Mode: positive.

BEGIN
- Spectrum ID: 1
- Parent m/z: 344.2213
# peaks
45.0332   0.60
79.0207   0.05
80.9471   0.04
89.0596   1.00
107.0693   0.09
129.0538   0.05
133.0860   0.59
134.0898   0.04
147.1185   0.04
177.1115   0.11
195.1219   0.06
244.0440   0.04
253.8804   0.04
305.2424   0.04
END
Low-mass fragments fit 133.0860 C6H13O3+, 107.0693 C4H11O3+, 89.0596 C4H9O2+, 45.0332 C2H5O+. No formula scored well. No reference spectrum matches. RT 5.1 min.

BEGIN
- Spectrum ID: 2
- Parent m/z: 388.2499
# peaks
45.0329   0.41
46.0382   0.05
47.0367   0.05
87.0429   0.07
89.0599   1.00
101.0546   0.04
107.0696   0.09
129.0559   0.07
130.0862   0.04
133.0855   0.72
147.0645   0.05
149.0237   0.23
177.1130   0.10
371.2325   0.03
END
Likely Octaethylene glycol, OCCOCCOCCOCCOCCOCCOCCOCCO (C16H34O9, [M+NH4]+). Likely class: Organooxygen compounds. RT 5.3 min.
Candidates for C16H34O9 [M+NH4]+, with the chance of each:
  Octaethylene glycol, OCCOCCOCCOCCOCCOCCOCCOCCO (84%)
  something else (16%)

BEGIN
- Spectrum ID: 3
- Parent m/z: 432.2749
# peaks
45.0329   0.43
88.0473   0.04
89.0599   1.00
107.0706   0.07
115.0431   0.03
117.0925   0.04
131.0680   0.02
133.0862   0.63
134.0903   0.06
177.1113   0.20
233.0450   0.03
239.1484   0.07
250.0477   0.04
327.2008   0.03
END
Peaks explained: 133.0862 C6H13O3+, 89.0599 C4H9O2+. Likely Nonaethylene glycol, OCCOCCOCCOCCOCCOCCOCCOCCOCCO (C18H38O10, [M+NH4]+). Likely class: Organooxygen compounds. RT 5.4 min.
Candidates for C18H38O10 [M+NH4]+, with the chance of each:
  Nonaethylene glycol, OCCOCCOCCOCCOCCOCCOCCOCCOCCO (79%)
  something else (21%)

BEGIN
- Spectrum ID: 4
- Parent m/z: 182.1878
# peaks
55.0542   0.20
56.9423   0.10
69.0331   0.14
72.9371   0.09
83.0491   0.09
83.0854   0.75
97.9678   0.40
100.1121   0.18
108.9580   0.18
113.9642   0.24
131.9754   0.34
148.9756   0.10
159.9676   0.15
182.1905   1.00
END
Peaks explained: 83.0854 C6H11+, 55.0542 C4H7+. The ion is C12H24N+. RT 5.5 min.

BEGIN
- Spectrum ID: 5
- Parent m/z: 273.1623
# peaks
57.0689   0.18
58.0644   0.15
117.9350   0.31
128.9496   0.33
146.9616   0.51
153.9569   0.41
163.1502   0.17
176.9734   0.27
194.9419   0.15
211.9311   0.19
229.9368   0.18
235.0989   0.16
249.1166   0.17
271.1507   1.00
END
Low-mass fragments fit 58.0644 C3H8N+, 57.0689 C4H9+. No formula scored well. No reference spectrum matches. RT 5.7 min.

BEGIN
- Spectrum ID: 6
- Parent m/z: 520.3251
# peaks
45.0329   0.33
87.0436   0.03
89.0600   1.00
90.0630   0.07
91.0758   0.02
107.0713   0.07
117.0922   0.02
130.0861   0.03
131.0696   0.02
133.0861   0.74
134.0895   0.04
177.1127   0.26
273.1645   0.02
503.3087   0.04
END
Likely undecaethylene glycol, OCCOCCOCCOCCOCCOCCOCCOCCOCCOCCOCCO (C22H46O12, [M+NH4]+). Likely class: Organooxygen compounds. A better scan would help confirm this. RT 5.7 min.
Candidates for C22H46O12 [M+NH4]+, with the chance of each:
  undecaethylene glycol, OCCOCCOCCOCCOCCOCCOCCOCCOCCOCCOCCO (85%)
  something else (15%)

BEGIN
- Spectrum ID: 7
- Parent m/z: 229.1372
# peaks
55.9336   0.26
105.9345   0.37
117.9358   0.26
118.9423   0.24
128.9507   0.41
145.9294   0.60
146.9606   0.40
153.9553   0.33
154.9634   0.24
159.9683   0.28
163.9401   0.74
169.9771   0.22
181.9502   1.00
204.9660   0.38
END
Reads as inorganic or metal-containing ion. RT 5.8 min.

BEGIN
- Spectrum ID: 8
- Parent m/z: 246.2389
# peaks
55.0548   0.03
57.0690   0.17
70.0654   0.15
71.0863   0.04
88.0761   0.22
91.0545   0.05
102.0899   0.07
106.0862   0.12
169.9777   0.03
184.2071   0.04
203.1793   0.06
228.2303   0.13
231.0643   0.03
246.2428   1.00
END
Mass differences fit H2O to 228.2303. No formula scored well. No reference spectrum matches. RT 6.7 min.

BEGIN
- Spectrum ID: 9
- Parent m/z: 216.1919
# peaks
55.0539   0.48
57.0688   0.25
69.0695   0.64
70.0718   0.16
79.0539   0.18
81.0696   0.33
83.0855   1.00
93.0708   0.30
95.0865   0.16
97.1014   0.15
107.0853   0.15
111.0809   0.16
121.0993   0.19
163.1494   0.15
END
No formula scored well. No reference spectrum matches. RT 6.9 min.

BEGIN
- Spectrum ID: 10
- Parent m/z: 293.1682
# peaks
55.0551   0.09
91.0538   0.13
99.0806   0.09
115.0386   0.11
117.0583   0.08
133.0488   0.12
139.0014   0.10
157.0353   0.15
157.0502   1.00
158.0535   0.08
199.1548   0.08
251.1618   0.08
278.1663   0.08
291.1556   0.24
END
Low-mass fragments fit 99.0806 C6H11O+, 91.0538 C7H7+, 55.0551 C4H7+. No formula scored well. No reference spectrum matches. RT 7.1 min.

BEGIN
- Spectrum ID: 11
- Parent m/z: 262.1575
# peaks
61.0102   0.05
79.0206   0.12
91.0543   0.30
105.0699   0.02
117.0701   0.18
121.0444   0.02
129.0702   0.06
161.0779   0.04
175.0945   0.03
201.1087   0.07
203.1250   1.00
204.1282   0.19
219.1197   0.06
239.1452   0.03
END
Low-mass fragments fit 129.0702 C10H9+, 117.0701 C9H9+, 91.0543 C7H7+. No formula scored well. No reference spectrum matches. RT 7.1 min.

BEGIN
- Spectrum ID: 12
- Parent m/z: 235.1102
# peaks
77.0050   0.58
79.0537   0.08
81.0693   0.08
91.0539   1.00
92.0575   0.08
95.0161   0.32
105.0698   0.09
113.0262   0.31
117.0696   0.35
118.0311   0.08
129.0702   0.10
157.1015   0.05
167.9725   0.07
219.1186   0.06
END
Low-mass fragments fit 157.1015 C12H13+, 129.0702 C10H9+, 117.0696 C9H9+, 105.0698 C8H9+, 91.0539 C7H7+, 81.0693 C6H9+, 79.0537 C6H7+. Formula candidates: C9H19N2O3S+ (score 0.20, explains 74%). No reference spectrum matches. RT 7.2 min.

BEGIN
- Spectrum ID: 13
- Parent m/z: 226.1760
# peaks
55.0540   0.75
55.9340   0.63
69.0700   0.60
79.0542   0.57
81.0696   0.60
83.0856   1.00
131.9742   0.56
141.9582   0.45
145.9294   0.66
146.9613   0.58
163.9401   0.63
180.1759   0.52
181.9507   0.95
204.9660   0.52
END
No formula scored well. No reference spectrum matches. RT 7.2 min.

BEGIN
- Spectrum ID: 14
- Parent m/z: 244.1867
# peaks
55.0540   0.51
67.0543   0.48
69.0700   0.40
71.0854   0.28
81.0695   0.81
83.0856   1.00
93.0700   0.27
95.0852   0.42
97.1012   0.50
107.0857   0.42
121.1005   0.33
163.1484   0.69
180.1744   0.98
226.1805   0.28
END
No formula scored well. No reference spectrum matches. RT 7.3 min.

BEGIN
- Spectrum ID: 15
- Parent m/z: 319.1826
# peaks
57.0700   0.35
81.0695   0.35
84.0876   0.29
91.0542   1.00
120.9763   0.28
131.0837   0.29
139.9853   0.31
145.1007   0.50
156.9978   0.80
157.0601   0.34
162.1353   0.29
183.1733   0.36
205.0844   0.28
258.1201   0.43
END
Low-mass fragments fit 145.1007 C11H13+, 91.0542 C7H7+, 81.0695 C6H9+, 57.0700 C4H9+. No formula scored well. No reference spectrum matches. RT 7.4 min.

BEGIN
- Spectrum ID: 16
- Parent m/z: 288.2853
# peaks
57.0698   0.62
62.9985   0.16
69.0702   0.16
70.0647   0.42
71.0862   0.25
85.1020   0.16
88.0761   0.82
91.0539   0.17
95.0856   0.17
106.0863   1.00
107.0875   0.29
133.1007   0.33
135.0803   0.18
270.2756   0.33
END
Mass differences fit H2O to 270.2756. Low-mass fragments fit 88.0761 C4H10NO+, 85.1020 C6H13+, 71.0862 C5H11+, 70.0647 C4H8N+, 69.0702 C5H9+, 57.0698 C4H9+. No formula scored well. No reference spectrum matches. RT 7.5 min.

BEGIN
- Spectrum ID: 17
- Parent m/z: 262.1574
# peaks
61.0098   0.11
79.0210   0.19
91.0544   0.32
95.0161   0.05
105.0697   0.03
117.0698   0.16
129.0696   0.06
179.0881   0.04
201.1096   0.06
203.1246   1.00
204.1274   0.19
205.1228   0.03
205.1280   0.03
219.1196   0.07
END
Low-mass fragments fit 129.0696 C10H9+, 117.0698 C9H9+, 91.0544 C7H7+. No formula scored well. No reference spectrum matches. RT 7.6 min.

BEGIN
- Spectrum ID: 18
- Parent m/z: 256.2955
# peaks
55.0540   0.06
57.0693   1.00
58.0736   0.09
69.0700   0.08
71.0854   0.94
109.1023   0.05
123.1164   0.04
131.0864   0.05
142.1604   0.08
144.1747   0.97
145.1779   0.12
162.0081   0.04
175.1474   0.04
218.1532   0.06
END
Main product ions: 144.1747 C9H22N+, 71.0854 C5H11+, 69.0700 C5H9+, 57.0693 C4H9+, 55.0540 C4H7+. Tentative composition C17H38N+. RT 7.6 min.

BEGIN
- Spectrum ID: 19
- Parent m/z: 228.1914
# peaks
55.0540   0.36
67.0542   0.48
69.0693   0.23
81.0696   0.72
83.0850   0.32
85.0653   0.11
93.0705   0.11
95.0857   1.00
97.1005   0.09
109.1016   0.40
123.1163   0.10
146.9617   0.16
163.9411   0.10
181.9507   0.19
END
No formula scored well. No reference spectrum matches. RT 7.6 min.

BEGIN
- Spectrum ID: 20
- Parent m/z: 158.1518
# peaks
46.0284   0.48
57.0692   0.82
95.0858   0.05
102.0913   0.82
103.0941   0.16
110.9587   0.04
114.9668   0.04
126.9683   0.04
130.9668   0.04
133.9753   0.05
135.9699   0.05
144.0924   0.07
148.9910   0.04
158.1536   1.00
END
Mass differences fit C4H8 to 102.0913. C9H20NO+; most likely C9H19NO as [M+H]+. No structure assigned. A better scan would help confirm this. RT 7.8 min.

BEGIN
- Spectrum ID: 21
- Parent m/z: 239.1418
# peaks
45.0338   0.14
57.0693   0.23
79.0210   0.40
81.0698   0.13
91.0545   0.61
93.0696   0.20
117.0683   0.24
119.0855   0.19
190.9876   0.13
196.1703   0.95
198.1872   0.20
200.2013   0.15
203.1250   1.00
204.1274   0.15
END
Low-mass fragments fit 119.0855 C9H11+, 93.0696 C7H9+, 91.0545 C7H7+, 81.0698 C6H9+, 57.0693 C4H9+, 45.0338 C2H5O+. No formula scored well. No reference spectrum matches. RT 7.8 min.

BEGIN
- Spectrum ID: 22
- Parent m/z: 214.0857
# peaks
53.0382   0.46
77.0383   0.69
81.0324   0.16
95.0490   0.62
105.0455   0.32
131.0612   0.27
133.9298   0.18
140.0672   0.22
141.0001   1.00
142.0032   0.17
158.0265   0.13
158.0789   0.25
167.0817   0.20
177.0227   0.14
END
Low-mass fragments fit 77.0383 C6H5+, 53.0382 C4H5+. No formula scored well. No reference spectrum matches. RT 7.9 min.

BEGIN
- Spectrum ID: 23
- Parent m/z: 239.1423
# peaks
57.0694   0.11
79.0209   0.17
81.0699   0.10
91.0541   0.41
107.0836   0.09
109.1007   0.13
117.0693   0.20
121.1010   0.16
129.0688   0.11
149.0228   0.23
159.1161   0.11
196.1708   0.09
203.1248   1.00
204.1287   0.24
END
Tentative composition C17H19O+. This spectrum alone may not be enough to confirm it. RT 8.2 min.

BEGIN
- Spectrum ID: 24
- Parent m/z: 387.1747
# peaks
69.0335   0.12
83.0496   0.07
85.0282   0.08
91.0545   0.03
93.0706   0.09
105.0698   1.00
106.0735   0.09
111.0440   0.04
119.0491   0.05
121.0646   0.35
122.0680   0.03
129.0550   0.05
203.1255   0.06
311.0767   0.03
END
Assigned ions: 121.0646 C8H9O+, 105.0698 C8H9+, 93.0706 C7H9+, 69.0335 C4H5O+. C22H27O6+; most likely C22H26O6 as [M+H]+. No structure assigned. RT 8.2 min.
Candidates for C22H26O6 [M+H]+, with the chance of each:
  Cc1ccc(C2OC3COC(c4ccc(C)cc4)OC3C(C(O)CO)O2)cc1 (51%)
  Cc1ccc(C2OCC(C3OC(c4ccc(C)cc4)OC3C(O)CO)O2)cc1 (5%)
  Cc1ccc(C2OCC(C(O)C(O)C3COC(c4ccc(C)cc4)O3)O2)cc1 (4%)
  something else (40%)

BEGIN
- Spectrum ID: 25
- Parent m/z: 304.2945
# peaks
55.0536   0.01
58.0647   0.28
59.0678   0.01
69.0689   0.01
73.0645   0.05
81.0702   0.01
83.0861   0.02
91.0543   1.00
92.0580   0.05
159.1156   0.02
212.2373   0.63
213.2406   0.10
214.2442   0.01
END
Low-mass fragments fit 91.0543 C7H7+, 58.0647 C3H8N+. Formula candidates: C16H38N3O2+ (score 0.10, explains 83%). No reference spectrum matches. RT 8.2 min.

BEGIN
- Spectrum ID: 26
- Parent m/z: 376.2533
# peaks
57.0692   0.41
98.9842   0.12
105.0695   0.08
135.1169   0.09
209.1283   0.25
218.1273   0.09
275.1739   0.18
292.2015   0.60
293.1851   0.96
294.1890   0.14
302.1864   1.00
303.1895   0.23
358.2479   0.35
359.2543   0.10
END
Low-mass fragments fit 135.1169 C10H15+, 105.0695 C8H9+, 57.0692 C4H9+. No formula scored well. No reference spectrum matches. RT 8.3 min.

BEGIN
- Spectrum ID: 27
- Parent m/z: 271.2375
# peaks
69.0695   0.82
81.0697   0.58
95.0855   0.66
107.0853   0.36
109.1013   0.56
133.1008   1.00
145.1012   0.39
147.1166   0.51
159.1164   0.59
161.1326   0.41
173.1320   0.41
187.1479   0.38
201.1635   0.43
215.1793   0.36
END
Peaks explained: 133.1008 C10H13+, 69.0695 C5H9+. Tentative composition C20H31+. RT 8.7 min.

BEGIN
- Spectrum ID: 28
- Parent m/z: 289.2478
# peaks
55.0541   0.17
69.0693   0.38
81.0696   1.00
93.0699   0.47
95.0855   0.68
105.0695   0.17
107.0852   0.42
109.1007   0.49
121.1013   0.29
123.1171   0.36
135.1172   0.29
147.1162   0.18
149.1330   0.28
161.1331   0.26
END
Tentative composition C20H33O+. RT 8.8 min.

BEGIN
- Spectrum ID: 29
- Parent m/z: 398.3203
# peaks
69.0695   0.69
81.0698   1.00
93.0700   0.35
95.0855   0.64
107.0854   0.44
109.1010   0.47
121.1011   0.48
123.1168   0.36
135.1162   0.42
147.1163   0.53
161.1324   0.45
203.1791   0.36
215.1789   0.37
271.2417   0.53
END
Low-mass fragments fit 161.1324 C12H17+, 147.1163 C11H15+, 121.1011 C9H13+, 109.1010 C8H13+, 107.0854 C8H11+, 95.0855 C7H11+, 81.0698 C6H9+, 69.0695 C5H9+. No formula scored well. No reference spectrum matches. RT 8.8 min.

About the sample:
Source: Taonia atomaria
Mass spectrometer: LCMS q-Tof
Preparation in this study: Fronds dipped 5 s in methanol; UHPLC (Kinetex phenylhexyl) with Bruker QToF Impact II, positive ESI; XCMS processing.
Run details: extract: methanol, 5 s dip; material: algal surface extract
Project: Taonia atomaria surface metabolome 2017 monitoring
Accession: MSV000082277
